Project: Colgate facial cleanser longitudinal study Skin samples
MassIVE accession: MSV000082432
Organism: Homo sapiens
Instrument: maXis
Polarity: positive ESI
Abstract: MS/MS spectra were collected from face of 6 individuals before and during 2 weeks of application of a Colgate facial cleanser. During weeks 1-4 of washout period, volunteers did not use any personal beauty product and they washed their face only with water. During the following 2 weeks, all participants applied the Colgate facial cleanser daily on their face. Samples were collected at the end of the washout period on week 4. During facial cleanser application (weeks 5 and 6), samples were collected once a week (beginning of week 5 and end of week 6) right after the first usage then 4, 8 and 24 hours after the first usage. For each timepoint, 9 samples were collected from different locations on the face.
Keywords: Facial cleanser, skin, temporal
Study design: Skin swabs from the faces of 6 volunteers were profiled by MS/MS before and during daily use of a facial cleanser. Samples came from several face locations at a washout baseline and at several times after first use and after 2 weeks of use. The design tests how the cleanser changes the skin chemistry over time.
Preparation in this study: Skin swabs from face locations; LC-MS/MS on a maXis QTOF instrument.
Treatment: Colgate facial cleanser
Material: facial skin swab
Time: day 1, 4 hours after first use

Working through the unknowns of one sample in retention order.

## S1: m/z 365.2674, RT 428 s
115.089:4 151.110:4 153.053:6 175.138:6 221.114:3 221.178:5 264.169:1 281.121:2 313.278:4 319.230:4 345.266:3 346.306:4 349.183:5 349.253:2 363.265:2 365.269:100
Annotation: Best ion formula, uncertain: C22H37O4+. This scan alone may not settle the call.

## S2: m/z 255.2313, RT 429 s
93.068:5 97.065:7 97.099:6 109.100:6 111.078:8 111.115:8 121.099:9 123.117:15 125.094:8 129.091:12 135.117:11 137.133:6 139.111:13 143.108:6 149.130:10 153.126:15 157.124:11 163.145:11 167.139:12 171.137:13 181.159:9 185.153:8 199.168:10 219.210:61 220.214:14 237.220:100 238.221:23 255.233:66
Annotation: Likely formula C16H30O2 ([M+H]+, ion C16H31O2+).
Fragment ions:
  255.233: C16H31O2+ precursor
  237.220: C16H29O+
  219.210: C16H27+
  199.168: C12H23O2+
  185.153: C11H21O2+
  181.159: C12H21O+
  171.137: C10H19O2+
  153.126: C10H17O+
  139.111: C9H15O+
  137.133: C10H17+
  135.117: C10H15+
  129.091: C7H13O2+
  123.117: C9H15+
  97.065: C6H9O+

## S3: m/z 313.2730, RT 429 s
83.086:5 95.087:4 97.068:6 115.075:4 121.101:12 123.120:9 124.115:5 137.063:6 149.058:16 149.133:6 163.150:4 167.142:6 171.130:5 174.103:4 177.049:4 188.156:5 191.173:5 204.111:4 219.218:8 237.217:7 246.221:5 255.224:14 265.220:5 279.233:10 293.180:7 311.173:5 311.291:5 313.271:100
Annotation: Best ion formula, uncertain: C19H37O3+.

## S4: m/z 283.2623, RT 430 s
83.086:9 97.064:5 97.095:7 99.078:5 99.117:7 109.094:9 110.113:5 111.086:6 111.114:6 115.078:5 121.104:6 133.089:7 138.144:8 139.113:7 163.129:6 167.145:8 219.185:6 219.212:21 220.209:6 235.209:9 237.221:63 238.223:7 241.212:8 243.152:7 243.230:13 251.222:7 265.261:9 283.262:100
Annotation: The ion is C18H35O2+.

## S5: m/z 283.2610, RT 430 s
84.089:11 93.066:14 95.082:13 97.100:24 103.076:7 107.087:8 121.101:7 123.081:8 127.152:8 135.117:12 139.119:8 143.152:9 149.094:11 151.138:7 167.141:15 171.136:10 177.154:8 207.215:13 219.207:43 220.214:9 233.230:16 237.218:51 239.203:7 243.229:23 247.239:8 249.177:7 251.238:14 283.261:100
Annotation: Best ion formula, uncertain: C18H35O2+. Some main peaks are unassigned, so the spectrum may be mixed.

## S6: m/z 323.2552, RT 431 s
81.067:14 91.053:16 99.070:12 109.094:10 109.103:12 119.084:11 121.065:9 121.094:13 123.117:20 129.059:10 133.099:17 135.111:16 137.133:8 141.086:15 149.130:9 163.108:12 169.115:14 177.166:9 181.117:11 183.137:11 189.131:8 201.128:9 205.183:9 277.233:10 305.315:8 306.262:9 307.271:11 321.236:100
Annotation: Best ion formula, uncertain: C20H35O3+. This scan alone may not settle the call.

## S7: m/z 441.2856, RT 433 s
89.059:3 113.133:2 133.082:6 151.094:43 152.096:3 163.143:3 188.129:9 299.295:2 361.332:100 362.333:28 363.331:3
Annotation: [M+H]+ of C21H44O7S; a weak lead is 2-[2-(2-pentadecoxyethoxy)ethoxy]ethyl hydrogen sulfate, CCCCCCCCCCCCCCCOCCOCCOCCOS(=O)(=O)O or something close to it. This scan alone may not settle the call.
Fragment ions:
  361.332: C21H45O4+
Chance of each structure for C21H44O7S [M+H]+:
  2-[2-(2-pentadecoxyethoxy)ethoxy]ethyl hydrogen sulfate, CCCCCCCCCCCCCCCOCCOCCOCCOS(=O)(=O)O (61%)
  not listed (39%)

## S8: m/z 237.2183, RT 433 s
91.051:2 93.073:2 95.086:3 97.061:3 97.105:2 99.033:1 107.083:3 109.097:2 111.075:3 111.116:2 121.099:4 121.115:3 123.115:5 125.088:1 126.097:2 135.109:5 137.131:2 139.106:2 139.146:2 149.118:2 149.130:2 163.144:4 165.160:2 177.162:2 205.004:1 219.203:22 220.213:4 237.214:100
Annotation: Not annotated.

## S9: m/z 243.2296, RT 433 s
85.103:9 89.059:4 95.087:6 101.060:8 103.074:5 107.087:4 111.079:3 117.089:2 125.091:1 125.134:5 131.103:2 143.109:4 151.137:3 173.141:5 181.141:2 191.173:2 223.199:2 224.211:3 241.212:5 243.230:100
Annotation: The ion is C15H31O2+. This scan alone may not settle the call.

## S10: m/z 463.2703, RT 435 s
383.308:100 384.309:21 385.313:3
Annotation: Best ion formula, uncertain: C21H44NaO7S+. This scan alone may not settle the call. Some main peaks are unassigned, so the spectrum may be mixed.

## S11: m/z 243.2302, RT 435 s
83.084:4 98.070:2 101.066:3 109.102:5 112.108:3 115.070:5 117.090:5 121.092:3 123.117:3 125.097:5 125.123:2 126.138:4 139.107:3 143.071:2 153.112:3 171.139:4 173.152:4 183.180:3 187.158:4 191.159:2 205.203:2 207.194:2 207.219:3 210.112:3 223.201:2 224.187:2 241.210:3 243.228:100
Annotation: Not annotated.

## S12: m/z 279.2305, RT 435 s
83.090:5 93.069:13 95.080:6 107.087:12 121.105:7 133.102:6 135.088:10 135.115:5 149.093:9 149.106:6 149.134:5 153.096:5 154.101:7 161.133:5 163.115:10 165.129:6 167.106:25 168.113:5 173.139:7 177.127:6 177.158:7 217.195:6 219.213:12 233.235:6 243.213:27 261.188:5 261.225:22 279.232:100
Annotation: The ion is C18H31O2+.

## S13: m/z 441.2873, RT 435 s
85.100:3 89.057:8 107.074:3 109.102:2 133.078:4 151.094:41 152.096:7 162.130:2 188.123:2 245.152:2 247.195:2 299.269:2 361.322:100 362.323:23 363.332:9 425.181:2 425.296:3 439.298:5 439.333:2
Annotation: The ion is C21H45O7S+. This scan alone may not settle the call. Some main peaks are unassigned, so the spectrum may be mixed.

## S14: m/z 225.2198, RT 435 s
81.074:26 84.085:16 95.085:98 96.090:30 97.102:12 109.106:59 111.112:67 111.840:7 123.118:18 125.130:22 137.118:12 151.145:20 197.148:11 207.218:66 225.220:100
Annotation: The ion is C15H29O+. This scan alone may not settle the call. Some main peaks are unassigned, so the spectrum may be mixed.

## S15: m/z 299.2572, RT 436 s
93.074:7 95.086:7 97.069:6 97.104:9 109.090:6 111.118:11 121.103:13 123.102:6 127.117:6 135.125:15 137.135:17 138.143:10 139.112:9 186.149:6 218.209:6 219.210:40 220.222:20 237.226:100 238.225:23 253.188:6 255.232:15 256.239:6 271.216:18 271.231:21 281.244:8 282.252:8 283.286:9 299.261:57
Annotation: Fragments with one fitting formula: 111.118 C8H15+, 95.086 C7H11+.
